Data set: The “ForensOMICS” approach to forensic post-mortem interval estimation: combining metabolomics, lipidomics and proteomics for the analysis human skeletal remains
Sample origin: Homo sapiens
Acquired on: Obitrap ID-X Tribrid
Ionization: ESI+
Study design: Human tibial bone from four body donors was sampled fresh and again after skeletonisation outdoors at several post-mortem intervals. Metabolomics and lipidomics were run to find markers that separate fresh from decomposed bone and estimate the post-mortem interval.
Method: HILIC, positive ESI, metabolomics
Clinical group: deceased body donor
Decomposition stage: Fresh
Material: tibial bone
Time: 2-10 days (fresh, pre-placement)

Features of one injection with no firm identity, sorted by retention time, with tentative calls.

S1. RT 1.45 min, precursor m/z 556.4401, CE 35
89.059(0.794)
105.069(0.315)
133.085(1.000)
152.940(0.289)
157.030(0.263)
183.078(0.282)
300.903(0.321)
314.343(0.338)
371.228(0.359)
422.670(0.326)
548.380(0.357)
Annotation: Peaks explained: 133.085 C6H13O3+, 105.069 C8H9+, 89.059 C4H9O2+. Tentatively Octaethylene glycol monododecyl ether, CCCCCCCCCCCCOCCOCCOCCOCCOCCOCCOCCOCCO or a related isomer (C28H58O9, [M+NH4]+). The spectrum may be mixed.

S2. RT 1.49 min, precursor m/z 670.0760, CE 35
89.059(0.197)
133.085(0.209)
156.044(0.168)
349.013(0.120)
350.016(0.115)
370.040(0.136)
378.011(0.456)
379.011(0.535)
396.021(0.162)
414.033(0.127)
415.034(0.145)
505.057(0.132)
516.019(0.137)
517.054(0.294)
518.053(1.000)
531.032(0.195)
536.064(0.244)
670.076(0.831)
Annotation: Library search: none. Formula: undetermined.

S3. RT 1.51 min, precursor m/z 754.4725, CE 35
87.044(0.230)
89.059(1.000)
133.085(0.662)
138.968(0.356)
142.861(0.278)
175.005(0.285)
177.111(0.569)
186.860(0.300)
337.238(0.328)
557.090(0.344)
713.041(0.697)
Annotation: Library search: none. Formula: undetermined. The spectrum may be mixed.

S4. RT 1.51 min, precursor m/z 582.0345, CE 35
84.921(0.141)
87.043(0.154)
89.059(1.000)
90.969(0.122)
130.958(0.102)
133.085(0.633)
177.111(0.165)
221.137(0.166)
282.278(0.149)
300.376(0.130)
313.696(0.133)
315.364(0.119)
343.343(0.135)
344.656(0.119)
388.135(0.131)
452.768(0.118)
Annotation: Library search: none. Formula: undetermined. The spectrum may be mixed.

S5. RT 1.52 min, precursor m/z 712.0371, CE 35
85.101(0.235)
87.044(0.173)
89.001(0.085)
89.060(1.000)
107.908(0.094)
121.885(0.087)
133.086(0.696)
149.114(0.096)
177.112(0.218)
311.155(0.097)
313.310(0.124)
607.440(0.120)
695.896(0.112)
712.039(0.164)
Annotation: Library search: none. Formula: undetermined. The spectrum may be mixed.

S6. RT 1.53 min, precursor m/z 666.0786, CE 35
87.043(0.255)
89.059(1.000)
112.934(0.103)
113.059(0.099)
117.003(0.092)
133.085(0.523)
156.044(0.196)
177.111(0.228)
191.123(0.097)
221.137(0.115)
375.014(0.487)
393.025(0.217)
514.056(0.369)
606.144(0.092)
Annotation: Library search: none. Formula: undetermined. The spectrum may be mixed.

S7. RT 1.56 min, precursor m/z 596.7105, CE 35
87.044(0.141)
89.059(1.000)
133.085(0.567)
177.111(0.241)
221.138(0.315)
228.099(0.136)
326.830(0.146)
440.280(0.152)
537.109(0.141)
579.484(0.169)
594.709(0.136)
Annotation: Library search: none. Formula: undetermined. The spectrum may be mixed.

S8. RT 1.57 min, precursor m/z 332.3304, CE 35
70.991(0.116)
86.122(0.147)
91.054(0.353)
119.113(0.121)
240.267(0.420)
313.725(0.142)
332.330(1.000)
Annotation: Fragment formulas: 240.267 C16H34N+, 91.054 C7H7+. Tentatively Benzyl-dimethyl-tetradecylammonium, CCCCCCCCCCCCCC[N+](C)(C)Cc1ccccc1 or a related isomer (C23H42N, [M]+). Likely class: Benzene and substituted derivatives.
Ranked candidates: Benzyl-dimethyl-tetradecylammonium, CCCCCCCCCCCCCC[N+](C)(C)Cc1ccccc1 as [M]+: 61%; Piptamine(antibiotic), CCCCCCCCCCCCCCCN(C)Cc1ccccc1 as [M+H]+: 7%; N-benzylhexadecan-1-amine, CCCCCCCCCCCCCCCCNCc1ccccc1 as [M+H]+: 6%; none of these: 26%

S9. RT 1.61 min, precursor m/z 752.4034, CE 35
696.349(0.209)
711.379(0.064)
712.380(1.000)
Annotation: Tentative composition C32H54N11O10+. Another ion of the same compound would help confirm this.

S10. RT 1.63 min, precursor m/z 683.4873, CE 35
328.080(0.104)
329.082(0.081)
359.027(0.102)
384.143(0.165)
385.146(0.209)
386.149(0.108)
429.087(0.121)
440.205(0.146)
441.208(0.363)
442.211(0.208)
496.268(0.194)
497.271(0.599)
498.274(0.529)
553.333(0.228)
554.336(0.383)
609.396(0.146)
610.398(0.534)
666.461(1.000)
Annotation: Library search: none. Formula: undetermined. Precursor loses NH3 to 666.461.

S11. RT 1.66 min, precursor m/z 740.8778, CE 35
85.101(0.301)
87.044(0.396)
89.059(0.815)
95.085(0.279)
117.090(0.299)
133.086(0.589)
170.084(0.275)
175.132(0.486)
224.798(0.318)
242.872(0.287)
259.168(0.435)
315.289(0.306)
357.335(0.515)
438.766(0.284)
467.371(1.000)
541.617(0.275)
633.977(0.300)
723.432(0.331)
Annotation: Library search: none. Formula: undetermined. The spectrum may be mixed.

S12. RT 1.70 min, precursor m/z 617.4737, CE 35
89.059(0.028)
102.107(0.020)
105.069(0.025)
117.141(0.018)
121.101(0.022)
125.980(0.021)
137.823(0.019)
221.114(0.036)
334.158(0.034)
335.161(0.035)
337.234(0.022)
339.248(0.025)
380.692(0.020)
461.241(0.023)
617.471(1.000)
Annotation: Tentative composition C36H66NaO6+. This scan alone may not settle the call.

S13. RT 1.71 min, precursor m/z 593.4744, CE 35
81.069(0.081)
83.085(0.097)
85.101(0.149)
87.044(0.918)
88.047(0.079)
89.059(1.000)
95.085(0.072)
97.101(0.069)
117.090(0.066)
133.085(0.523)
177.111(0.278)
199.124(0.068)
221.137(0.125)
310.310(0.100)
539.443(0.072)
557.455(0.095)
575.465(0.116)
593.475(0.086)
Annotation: Ion C36H65O6+, likely [M+H]+ of C36H64O6; structure open. This scan alone may not settle the call.

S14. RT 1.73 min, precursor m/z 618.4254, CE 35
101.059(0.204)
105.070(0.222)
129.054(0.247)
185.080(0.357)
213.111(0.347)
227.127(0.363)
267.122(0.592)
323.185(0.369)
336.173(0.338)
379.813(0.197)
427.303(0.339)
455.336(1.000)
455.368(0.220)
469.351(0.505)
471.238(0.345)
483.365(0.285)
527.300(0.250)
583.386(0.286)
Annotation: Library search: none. Formula: undetermined. Precursor loses H2O + NH3 to 583.386.

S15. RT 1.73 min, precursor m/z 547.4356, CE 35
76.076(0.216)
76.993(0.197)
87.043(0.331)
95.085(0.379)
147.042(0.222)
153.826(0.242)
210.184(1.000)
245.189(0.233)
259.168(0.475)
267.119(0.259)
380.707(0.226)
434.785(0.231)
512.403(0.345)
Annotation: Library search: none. Formula: undetermined.

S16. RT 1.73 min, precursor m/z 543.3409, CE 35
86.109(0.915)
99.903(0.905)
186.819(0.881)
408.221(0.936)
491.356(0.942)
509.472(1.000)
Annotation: The ion is C31H47N2O6+. Another ion of the same compound would help confirm this. Much of the strong signal is not assigned to this ion.

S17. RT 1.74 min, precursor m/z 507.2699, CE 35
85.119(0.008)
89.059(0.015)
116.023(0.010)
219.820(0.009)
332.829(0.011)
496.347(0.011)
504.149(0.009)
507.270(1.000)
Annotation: The ion is C29H40NaO6+. Another ion of the same compound would help confirm this.

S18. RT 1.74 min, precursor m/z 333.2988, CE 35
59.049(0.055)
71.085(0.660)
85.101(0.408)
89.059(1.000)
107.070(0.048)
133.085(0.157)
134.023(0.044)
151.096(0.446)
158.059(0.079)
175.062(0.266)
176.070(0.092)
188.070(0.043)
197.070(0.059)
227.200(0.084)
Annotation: Peaks explained: 151.096 C6H15O4+, 71.085 C5H11+. Tentatively 2-[2-(2-tridecoxyethoxy)ethoxy]ethanol, CCCCCCCCCCCCCOCCOCCOCCO or a related isomer (C19H40O4, [M+H]+).
Ranked candidates for C19H40O4 [M+H]+: 2-[2-(2-tridecoxyethoxy)ethoxy]ethanol, CCCCCCCCCCCCCOCCOCCOCCO: 58%; none of these: 42%

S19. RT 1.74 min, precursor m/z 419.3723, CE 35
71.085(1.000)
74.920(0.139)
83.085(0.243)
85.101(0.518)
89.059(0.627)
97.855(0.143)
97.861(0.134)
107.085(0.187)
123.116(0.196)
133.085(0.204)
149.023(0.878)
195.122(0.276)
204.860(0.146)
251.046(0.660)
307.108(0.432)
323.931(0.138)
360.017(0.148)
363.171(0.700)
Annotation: Tentative composition C24H51O5+. This spectrum alone may not be enough to confirm it.

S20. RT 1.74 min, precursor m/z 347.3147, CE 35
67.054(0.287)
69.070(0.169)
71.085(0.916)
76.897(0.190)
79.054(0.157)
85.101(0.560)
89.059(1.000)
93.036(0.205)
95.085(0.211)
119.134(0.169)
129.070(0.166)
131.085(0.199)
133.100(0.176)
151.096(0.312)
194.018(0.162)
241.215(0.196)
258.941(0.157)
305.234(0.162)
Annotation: Main product ions: 85.101 C6H13+, 71.085 C5H11+. Tentatively 2-[2-(2-tetradecoxyethoxy)ethoxy]ethanol, CCCCCCCCCCCCCCOCCOCCOCCO or a related isomer (C20H42O4, [M+H]+).
Ranked candidates for C20H42O4 [M+H]+: 2-[2-(2-tetradecoxyethoxy)ethoxy]ethanol, CCCCCCCCCCCCCCOCCOCCOCCO: 66%; none of these: 34%

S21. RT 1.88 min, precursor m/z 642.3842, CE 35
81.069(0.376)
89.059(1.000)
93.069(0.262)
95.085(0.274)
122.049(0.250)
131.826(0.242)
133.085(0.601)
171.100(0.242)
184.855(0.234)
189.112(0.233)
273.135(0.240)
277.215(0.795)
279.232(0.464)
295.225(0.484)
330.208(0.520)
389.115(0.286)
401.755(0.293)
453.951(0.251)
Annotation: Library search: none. Formula: undetermined.

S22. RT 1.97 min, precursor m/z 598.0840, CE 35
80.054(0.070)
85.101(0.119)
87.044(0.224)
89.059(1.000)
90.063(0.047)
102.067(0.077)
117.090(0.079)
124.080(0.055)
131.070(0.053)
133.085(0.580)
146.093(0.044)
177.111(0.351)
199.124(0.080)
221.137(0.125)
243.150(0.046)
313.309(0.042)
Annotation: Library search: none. Formula: undetermined. The spectrum may be mixed.

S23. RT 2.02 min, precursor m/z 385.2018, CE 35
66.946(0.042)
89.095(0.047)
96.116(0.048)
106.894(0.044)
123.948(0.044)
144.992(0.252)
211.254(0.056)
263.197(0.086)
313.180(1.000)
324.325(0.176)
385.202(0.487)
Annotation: Assigned ions: 313.180 C15H30NaO3S+, 263.197 C15H28NaO2+, 144.992 C3H6NaO3S+. Tentative composition C18H34NaO5S+.
Ranked candidates for C18H34O5S [M+Na]+: CCCCCCCCCCCCOC(=O)CCS(=O)CCC(=O)O (in silico): 13%; none of these: 87%

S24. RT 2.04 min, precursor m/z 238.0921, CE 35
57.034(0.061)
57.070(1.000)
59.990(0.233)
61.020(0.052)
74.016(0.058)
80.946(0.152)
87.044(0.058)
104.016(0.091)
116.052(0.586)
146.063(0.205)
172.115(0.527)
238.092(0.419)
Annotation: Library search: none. Ranked ion formulas (unconfirmed): C9H20NO2S2+ (86% of fragment height). If right, neutral C9H19NO2S2, [M+H]+. If C9H20NO2S2+: fragments: 172.115 C9H18NS+, 146.063 C6H12NOS+, 116.052 C5H10NS+, 80.946 HOS2+, 59.990 CH2NS+, 57.070 C4H9+.

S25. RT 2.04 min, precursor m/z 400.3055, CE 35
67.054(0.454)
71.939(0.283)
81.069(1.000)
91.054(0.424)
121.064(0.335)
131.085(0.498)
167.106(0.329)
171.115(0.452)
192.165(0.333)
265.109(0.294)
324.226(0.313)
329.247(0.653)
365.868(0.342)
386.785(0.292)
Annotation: Tentative composition C22H42NO5+. This scan alone may not settle the call.
Ranked candidates for C22H38O5 [M+NH4]+: C=CC(O)(CC=CC1C(O)CC(O)C1CCCCCCC(=O)O)CCCC: 10%; CCCCCC1C(O)CC(O)C1C=CC(O)CC=CCCCCCC(=O)O: 5%; misoprostol, CCCCC(C)(O)CC=CC1C(O)CC(=O)C1CCCCCCC(=O)OC: 4%; 14-F2-dihomo-IsoP, CCCCCC=CCC(O)C=CC1C(O)CC(O)C1CCCCCC(=O)O: 4%; 17(R)-17-F2t-dihomo-IsoP, CCCCCC(O)C=CC1C(O)CC(O)C1CC=CCCCCCC(=O)O: 4%; none of these: 73%
